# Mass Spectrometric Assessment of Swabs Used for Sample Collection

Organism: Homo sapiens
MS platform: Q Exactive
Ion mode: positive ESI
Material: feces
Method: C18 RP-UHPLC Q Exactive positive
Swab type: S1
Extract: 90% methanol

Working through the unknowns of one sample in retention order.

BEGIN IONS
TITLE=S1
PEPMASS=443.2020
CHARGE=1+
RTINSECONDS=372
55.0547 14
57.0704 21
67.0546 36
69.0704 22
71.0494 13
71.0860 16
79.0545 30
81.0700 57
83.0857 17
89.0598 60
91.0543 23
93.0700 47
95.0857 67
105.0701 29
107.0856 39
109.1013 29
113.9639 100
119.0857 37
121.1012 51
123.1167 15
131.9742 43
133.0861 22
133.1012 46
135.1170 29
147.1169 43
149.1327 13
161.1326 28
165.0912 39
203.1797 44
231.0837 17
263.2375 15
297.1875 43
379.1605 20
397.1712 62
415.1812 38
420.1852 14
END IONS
Low-mass fragments fit 161.1326 C12H17+, 149.1327 C11H17+, 147.1169 C11H15+, 135.1170 C10H15+, 123.1167 C9H15+, 121.1012 C9H13+, 119.0857 C9H11+, 109.1013 C8H13+, 107.0856 C8H11+, 105.0701 C8H9+, 95.0857 C7H11+, 93.0700 C7H9+, 91.0543 C7H7+, 89.0598 C4H9O2+, 83.0857 C6H11+, 81.0700 C6H9+, 79.0545 C6H7+, 71.0860 C5H11+, 71.0494 C4H7O+, 69.0704 C5H9+, 67.0546 C5H7+, 57.0704 C4H9+, 55.0547 C4H7+. No formula scored well. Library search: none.

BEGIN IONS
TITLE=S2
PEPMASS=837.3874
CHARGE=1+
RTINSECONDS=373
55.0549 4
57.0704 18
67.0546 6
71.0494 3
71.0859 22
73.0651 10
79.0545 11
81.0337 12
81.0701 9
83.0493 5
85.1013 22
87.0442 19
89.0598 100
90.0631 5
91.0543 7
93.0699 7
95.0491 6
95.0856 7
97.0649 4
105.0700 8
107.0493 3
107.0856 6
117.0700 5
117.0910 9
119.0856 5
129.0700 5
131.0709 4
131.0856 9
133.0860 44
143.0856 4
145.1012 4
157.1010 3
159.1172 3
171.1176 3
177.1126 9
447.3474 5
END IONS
Low-mass fragments fit 131.0856 C10H11+, 129.0700 C10H9+, 119.0856 C9H11+, 117.0910 C6H13O2+, 117.0700 C9H9+, 107.0856 C8H11+, 105.0700 C8H9+, 95.0856 C7H11+, 95.0491 C6H7O+, 93.0699 C7H9+, 91.0543 C7H7+, 89.0598 C4H9O2+, 87.0442 C4H7O2+, 85.1013 C6H13+, 83.0493 C5H7O+, 81.0701 C6H9+, 81.0337 C5H5O+, 79.0545 C6H7+, 73.0651 C4H9O+, 71.0859 C5H11+, 67.0546 C5H7+, 57.0704 C4H9+. No formula scored well. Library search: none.

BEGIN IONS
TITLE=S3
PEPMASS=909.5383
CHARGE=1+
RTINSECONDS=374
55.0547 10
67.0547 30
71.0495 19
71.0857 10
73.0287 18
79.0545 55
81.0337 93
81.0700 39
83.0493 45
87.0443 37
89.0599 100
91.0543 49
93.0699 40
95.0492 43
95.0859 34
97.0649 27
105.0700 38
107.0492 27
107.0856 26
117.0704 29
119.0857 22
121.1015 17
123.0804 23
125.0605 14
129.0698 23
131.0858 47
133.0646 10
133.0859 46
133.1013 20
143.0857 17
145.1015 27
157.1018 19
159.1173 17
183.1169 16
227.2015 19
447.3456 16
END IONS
Low-mass fragments fit 159.1173 C12H15+, 157.1018 C12H13+, 145.1015 C11H13+, 143.0857 C11H11+, 131.0858 C10H11+, 129.0698 C10H9+, 123.0804 C8H11O+, 121.1015 C9H13+, 119.0857 C9H11+, 117.0704 C9H9+, 107.0856 C8H11+, 107.0492 C7H7O+, 105.0700 C8H9+, 97.0649 C6H9O+, 95.0859 C7H11+, 95.0492 C6H7O+, 93.0699 C7H9+, 91.0543 C7H7+, 89.0599 C4H9O2+, 87.0443 C4H7O2+, 83.0493 C5H7O+, 81.0700 C6H9+, 81.0337 C5H5O+, 79.0545 C6H7+, 73.0287 C3H5O2+, 71.0857 C5H11+, 71.0495 C4H7O+, 67.0547 C5H7+, 55.0547 C4H7+. No formula scored well. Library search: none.

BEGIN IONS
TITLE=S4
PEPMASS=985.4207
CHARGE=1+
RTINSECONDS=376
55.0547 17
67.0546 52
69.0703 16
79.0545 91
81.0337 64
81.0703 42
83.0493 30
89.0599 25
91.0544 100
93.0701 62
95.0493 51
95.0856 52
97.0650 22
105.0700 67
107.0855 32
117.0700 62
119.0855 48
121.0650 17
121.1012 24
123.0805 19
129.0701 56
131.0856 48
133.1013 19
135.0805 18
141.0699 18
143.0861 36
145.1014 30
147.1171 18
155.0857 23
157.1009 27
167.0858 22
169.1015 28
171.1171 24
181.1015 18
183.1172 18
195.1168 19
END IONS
Low-mass fragments fit 171.1171 C13H15+, 169.1015 C13H13+, 157.1009 C12H13+, 155.0857 C12H11+, 147.1171 C11H15+, 145.1014 C11H13+, 143.0861 C11H11+, 141.0699 C11H9+, 135.0805 C9H11O+, 131.0856 C10H11+, 129.0701 C10H9+, 123.0805 C8H11O+, 121.1012 C9H13+, 121.0650 C8H9O+, 119.0855 C9H11+, 117.0700 C9H9+, 107.0855 C8H11+, 105.0700 C8H9+, 97.0650 C6H9O+, 95.0856 C7H11+, 95.0493 C6H7O+, 93.0701 C7H9+, 91.0544 C7H7+, 89.0599 C4H9O2+, 83.0493 C5H7O+, 81.0703 C6H9+, 81.0337 C5H5O+, 79.0545 C6H7+, 69.0703 C5H9+, 67.0546 C5H7+, 55.0547 C4H7+. No formula scored well. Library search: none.

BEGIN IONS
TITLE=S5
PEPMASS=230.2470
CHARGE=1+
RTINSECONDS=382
57.0704 21 C4H9+
58.0656 2 C3H8N+
58.0736 1
62.0605 8 C2H8NO+
67.0544 1
71.0858 14 C5H11+
72.0893 1
73.0650 1
81.0699 1
83.0861 1
85.1013 10 C6H13+
86.1043 1
87.0442 1
88.0392 1
89.0597 18
90.0631 1
95.0855 2 C7H11+
131.0850 1
133.1014 1
139.0517 2
145.1010 1
147.1172 2
159.1166 2
161.0650 2
163.0273 1
173.1321 2
202.2175 4 C12H28NO+ (loss of C2H4)
207.0531 1
209.1289 4
212.2023 1
212.2378 6 C14H30N+ (loss of H2O)
230.2481 100 C14H32NO+ (precursor)
END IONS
Tentative composition C14H32NO+.

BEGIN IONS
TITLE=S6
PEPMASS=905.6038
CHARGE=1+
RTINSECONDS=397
57.0704 2
87.0442 5 C4H7O2+
89.0598 25 C4H9O2+
133.0860 12
177.1122 2
227.2008 100 C14H27O2+
228.2042 6
END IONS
Tentative composition C44H89O18+. Another ion of the same compound would help confirm this.

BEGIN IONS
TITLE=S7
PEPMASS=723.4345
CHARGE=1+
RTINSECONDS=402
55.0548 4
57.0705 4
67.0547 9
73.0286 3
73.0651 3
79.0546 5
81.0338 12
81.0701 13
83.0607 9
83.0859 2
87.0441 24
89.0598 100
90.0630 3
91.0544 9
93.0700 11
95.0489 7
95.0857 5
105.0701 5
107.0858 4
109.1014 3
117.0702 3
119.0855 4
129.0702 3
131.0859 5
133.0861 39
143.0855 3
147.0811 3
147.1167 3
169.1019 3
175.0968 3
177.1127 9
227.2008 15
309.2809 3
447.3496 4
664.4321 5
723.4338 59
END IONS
Low-mass fragments fit 131.0859 C10H11+, 95.0489 C6H7O+, 93.0700 C7H9+, 91.0544 C7H7+, 89.0598 C4H9O2+, 87.0441 C4H7O2+, 83.0607 C4H7N2+, 81.0701 C6H9+, 81.0338 C5H5O+, 79.0546 C6H7+, 67.0547 C5H7+. No formula scored well. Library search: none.

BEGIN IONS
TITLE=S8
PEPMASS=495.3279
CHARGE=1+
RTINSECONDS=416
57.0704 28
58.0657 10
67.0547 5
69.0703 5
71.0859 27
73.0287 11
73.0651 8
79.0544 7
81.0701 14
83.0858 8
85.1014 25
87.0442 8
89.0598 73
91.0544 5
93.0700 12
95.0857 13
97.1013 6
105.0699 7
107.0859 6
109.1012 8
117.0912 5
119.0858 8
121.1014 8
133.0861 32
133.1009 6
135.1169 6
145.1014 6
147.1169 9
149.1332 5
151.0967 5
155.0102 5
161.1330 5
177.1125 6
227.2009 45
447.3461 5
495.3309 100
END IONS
Low-mass fragments fit 161.1330 C12H17+, 151.0967 C6H15O4+, 147.1169 C11H15+, 145.1014 C11H13+, 135.1169 C10H15+, 121.1014 C9H13+, 119.0858 C9H11+, 117.0912 C6H13O2+, 109.1012 C8H13+, 107.0859 C8H11+, 105.0699 C8H9+, 97.1013 C7H13+, 95.0857 C7H11+, 93.0700 C7H9+, 91.0544 C7H7+, 89.0598 C4H9O2+, 87.0442 C4H7O2+, 85.1014 C6H13+, 83.0858 C6H11+, 81.0701 C6H9+, 79.0544 C6H7+, 73.0651 C4H9O+, 73.0287 C3H5O2+, 71.0859 C5H11+, 69.0703 C5H9+, 67.0547 C5H7+, 58.0657 C3H8N+, 57.0704 C4H9+. Tentative formulas, best first: C23H47N2O9+ (100% of fragment height). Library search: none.

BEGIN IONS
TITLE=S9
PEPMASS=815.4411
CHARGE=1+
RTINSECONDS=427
67.0547 84 C5H7+
79.0545 73 C6H7+
81.0701 94 C6H9+
87.0442 39 C4H7O2+
89.0598 87 C4H9O2+
91.0544 83 C7H7+
93.0701 95 C7H9+
95.0856 100 C7H11+
105.0702 69 C8H9+
107.0858 55 C8H11+
109.1012 42 C8H13+
117.0700 58 C9H9+
119.0858 79 C9H11+
121.1014 68 C9H13+
129.0701 46 C10H9+
131.0857 76 C10H11+
133.0863 41
133.1014 67
135.1170 39 C10H15+
143.0856 49 C11H11+
145.1016 66 C11H13+
147.1172 60 C11H15+
157.1014 59 C12H13+
159.1171 54 C12H15+
169.1014 51 C13H13+
171.1170 63 C13H15+
173.1327 40 C13H17+
183.1167 42 C14H15+
185.1329 43 C14H17+
197.1329 32 C15H17+
199.1485 40 C15H19+
199.1695 38 C12H23O2+
225.1645 36 C17H21+
227.2013 61 C14H27O2+
335.2738 58 C25H35+
395.2931 33
END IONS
Tentative composition C41H67O16+.

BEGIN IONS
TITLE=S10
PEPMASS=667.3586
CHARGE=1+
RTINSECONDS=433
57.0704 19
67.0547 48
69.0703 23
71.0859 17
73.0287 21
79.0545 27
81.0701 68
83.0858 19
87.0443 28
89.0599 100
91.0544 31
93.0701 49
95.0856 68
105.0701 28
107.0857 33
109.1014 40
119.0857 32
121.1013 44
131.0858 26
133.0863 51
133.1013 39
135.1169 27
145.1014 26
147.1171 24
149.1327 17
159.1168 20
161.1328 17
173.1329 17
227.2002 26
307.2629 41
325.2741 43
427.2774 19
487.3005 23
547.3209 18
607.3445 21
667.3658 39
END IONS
Low-mass fragments fit 173.1329 C13H17+, 161.1328 C12H17+, 159.1168 C12H15+, 149.1327 C11H17+, 147.1171 C11H15+, 145.1014 C11H13+, 135.1169 C10H15+, 131.0858 C10H11+, 121.1013 C9H13+, 119.0857 C9H11+, 109.1014 C8H13+, 107.0857 C8H11+, 105.0701 C8H9+, 95.0856 C7H11+, 93.0701 C7H9+, 91.0544 C7H7+, 89.0599 C4H9O2+, 87.0443 C4H7O2+, 83.0858 C6H11+, 81.0701 C6H9+, 79.0545 C6H7+, 73.0287 C3H5O2+, 71.0859 C5H11+, 69.0703 C5H9+, 67.0547 C5H7+, 57.0704 C4H9+. Tentative formulas, best first: C37H51N2O9+ (100% of fragment height). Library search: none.

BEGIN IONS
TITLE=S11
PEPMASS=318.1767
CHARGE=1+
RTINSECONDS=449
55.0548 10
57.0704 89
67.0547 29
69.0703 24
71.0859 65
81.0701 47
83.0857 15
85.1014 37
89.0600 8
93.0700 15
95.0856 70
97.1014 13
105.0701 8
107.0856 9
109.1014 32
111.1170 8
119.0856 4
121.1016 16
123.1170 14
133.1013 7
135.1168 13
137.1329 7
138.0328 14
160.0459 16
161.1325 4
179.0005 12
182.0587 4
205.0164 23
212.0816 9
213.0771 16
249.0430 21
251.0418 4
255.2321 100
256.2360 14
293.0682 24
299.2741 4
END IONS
Low-mass fragments fit 111.1170 C8H15+, 109.1014 C8H13+, 107.0856 C8H11+, 105.0701 C8H9+, 97.1014 C7H13+, 95.0856 C7H11+, 93.0700 C7H9+, 89.0600 C4H9O2+, 85.1014 C6H13+, 83.0857 C6H11+, 81.0701 C6H9+, 71.0859 C5H11+, 69.0703 C5H9+, 67.0547 C5H7+, 57.0704 C4H9+, 55.0548 C4H7+. No formula scored well. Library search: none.

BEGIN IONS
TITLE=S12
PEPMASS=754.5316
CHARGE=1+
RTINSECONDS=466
57.0703 7 C4H9+
67.0547 9 C5H7+
69.0703 4 C5H9+
71.0859 5 C5H11+
73.0288 5 C3H5O2+
79.0545 6 C6H7+
81.0702 11 C6H9+
87.0442 10 C4H7O2+
89.0598 27 C4H9O2+
91.0545 6 C7H7+
93.0699 8 C7H9+
95.0856 17 C7H11+
97.1014 4 C7H13+
99.0441 7 C5H7O2+
105.0700 6 C8H9+
107.0856 7 C8H11+
109.1012 6 C8H13+
115.0754 5 C6H11O2+
117.0702 5 C9H9+
119.0858 8 C9H11+
121.1013 6 C9H13+
131.0856 5 C10H11+
133.0861 13
133.1012 7
145.1014 6 C11H13+
147.1171 4 C11H15+
159.1165 4 C12H15+
161.1327 7 C12H17+
169.1588 4 C11H21O+
171.1382 19 C10H19O2+
185.1175 31 C10H17O3+
227.2008 100 C14H27O2+
228.2045 7
229.1436 26 C12H21O4+
241.1786 6
283.2637 5 C18H35O2+
END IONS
Ion C38H76NO13+, likely [M+NH4]+ of C38H72O13; structure open.
Ranked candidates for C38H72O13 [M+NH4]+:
  CCCCCCCCCCCC(=O)OCCOCCOCCOCCOCCOCCOCCOCCOC(=O)CCCCCCCCC(=O)O (in silico) 18%
  something else 82%

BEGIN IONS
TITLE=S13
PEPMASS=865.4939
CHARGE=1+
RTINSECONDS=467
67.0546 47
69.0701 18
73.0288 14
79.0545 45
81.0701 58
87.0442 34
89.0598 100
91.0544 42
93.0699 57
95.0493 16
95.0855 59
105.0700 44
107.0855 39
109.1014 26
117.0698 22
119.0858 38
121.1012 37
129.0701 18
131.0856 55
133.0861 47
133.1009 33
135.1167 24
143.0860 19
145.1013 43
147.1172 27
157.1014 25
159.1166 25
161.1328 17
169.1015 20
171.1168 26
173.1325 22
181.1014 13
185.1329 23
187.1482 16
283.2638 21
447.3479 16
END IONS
Low-mass fragments fit 173.1325 C13H17+, 171.1168 C13H15+, 169.1015 C13H13+, 161.1328 C12H17+, 159.1166 C12H15+, 157.1014 C12H13+, 147.1172 C11H15+, 145.1013 C11H13+, 143.0860 C11H11+, 135.1167 C10H15+, 131.0856 C10H11+, 129.0701 C10H9+, 121.1012 C9H13+, 119.0858 C9H11+, 117.0698 C9H9+, 109.1014 C8H13+, 107.0855 C8H11+, 105.0700 C8H9+, 95.0855 C7H11+, 95.0493 C6H7O+, 93.0699 C7H9+, 91.0544 C7H7+, 89.0598 C4H9O2+, 87.0442 C4H7O2+, 81.0701 C6H9+, 79.0545 C6H7+, 73.0288 C3H5O2+, 69.0701 C5H9+, 67.0546 C5H7+. No formula scored well. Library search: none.

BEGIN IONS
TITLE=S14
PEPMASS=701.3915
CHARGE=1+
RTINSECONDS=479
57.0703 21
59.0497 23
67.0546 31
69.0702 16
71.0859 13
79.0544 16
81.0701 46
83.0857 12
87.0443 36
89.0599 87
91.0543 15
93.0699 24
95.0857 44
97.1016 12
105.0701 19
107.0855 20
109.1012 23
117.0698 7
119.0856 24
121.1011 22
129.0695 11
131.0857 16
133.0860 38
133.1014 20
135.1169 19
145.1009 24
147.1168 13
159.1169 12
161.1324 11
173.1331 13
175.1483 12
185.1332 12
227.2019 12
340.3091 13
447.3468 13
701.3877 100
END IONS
Low-mass fragments fit 173.1331 C13H17+, 161.1324 C12H17+, 159.1169 C12H15+, 147.1168 C11H15+, 145.1009 C11H13+, 135.1169 C10H15+, 131.0857 C10H11+, 129.0695 C10H9+, 121.1011 C9H13+, 119.0856 C9H11+, 117.0698 C9H9+, 109.1012 C8H13+, 107.0855 C8H11+, 105.0701 C8H9+, 97.1016 C7H13+, 95.0857 C7H11+, 93.0699 C7H9+, 91.0543 C7H7+, 89.0599 C4H9O2+, 87.0443 C4H7O2+, 83.0857 C6H11+, 81.0701 C6H9+, 79.0544 C6H7+, 71.0859 C5H11+, 69.0702 C5H9+, 67.0546 C5H7+, 59.0497 C3H7O+, 57.0703 C4H9+. Tentative formulas, best first: C36H61O11S+ (100% of fragment height). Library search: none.

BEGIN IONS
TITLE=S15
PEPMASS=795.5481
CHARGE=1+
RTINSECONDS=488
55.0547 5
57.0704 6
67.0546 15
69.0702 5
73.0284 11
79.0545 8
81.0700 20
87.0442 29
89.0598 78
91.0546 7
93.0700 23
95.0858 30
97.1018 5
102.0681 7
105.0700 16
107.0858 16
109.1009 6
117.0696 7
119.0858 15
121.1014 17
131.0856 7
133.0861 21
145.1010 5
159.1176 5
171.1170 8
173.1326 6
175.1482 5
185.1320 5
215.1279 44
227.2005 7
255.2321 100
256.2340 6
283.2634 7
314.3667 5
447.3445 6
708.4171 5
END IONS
Low-mass fragments fit 173.1326 C13H17+, 171.1170 C13H15+, 131.0856 C10H11+, 121.1014 C9H13+, 119.0858 C9H11+, 117.0696 C9H9+, 109.1009 C8H13+, 107.0858 C8H11+, 105.0700 C8H9+, 95.0858 C7H11+, 93.0700 C7H9+, 91.0546 C7H7+, 89.0598 C4H9O2+, 87.0442 C4H7O2+, 81.0700 C6H9+, 79.0545 C6H7+, 73.0284 C3H5O2+, 69.0702 C5H9+, 67.0546 C5H7+, 57.0704 C4H9+. No formula scored well. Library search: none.
